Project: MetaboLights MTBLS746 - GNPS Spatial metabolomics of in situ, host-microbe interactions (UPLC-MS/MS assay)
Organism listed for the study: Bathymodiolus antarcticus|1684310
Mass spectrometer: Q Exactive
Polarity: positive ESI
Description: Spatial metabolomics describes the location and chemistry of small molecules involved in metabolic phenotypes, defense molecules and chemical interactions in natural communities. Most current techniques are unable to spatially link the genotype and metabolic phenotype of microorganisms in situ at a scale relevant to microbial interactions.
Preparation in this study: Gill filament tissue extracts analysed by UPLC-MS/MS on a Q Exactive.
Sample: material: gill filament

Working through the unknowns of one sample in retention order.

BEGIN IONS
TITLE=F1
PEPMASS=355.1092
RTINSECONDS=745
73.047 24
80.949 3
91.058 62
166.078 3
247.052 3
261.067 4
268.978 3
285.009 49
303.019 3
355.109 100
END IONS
Likely siloxane background ion.

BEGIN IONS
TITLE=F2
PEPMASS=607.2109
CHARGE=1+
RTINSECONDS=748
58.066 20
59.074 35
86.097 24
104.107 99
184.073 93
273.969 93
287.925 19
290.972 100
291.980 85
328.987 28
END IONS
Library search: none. No confident formula. Fragments with one fitting formula: 104.107 C5H14NO+, 86.097 C5H12N+.

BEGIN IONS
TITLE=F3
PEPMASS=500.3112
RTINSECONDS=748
67.055 57 C5H7+
81.070 59 C6H9+
86.097 95 C5H12N+
91.055 54 C7H7+
93.070 68 C7H9+
95.086 56 C7H11+
119.086 53 C9H11+
131.086 51 C10H11+
359.258 93
500.313 100 precursor
END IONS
Tentatively the lipid LPC O-16:2 (C24H48NO6P, [M+Na]+). This ion alone may not settle the call.

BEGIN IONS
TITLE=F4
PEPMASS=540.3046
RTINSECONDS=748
86.097 38 C5H12N+
93.070 4 C7H9+
104.107 14 C5H14NO+
146.982 100 C2H5NaO4P+
177.164 5 C13H21+
184.073 5
335.258 22 C19H36NaO3+
357.240 17
481.233 22 C23H39NaO7P+ (C3H9N lost)
500.313 4
END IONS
Tentatively the lipid LPC 18:3 (C26H48NO7P, [M+Na]+).

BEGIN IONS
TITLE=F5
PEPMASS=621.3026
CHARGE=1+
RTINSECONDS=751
67.055 27 C5H7+
81.070 29 C6H9+
95.086 26 C7H11+
119.086 28 C9H11+
129.055 43 C6H9O3+
133.101 26 C10H13+
203.179 35 C15H23+
269.226 75
287.237 38
361.273 100
END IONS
The ion is C29H50O12P+. Class: Glycerophospholipids.

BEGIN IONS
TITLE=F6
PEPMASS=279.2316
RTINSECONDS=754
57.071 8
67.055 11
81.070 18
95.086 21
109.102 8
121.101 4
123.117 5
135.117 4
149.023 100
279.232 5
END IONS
The ion is C18H31O2+. Much of the strong signal is not assigned to this ion.

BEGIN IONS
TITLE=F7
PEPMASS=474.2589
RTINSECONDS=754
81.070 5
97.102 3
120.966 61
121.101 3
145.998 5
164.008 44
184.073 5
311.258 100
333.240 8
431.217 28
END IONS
The ion is C21H42NNaO7P+.

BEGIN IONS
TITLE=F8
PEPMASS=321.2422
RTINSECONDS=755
67.055 65 C5H7+
81.070 65 C6H9+
93.070 50 C7H9+
95.086 96 C7H11+
98.985 100
107.086 52 C8H11+
121.101 64 C9H13+
133.101 75 C10H13+ (C10H20O3 lost)
135.117 57 C10H15+ (C10H18O3 lost)
147.117 57 C11H15+ (C9H18O3 lost)
END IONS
The ion is C20H33O3+.
